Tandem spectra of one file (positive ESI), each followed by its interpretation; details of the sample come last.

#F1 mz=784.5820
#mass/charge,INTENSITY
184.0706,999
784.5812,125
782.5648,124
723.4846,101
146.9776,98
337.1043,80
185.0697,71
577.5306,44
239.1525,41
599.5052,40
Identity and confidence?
Best ion formula, uncertain: C44H83NO8P+. It comes off at 9.2 min.

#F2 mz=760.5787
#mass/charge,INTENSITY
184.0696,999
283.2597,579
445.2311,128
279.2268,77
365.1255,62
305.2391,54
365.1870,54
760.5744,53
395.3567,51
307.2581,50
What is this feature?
Best ion formula, uncertain: C42H83NO8P+. A better scan would help confirm this. It comes off at 10.6 min.

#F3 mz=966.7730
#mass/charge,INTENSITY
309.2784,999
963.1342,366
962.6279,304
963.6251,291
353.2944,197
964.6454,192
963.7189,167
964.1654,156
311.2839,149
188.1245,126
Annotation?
Unknown. It comes off at 13.0 min.

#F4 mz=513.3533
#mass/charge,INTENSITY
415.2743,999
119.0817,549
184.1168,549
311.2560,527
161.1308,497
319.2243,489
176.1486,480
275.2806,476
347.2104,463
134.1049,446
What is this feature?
Best ion formula, uncertain: C30H50NaO5+. A better scan would help confirm this. Much of the strong signal is not assigned to this ion. It comes off at 8.7 min.

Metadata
Sample origin: Homo sapiens
Acquired on: maXis
Study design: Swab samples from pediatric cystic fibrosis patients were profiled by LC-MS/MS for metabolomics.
Clinical group: pediatric cystic fibrosis
Method: maXis LC-MS/MS
Project: Pediatric CF samples
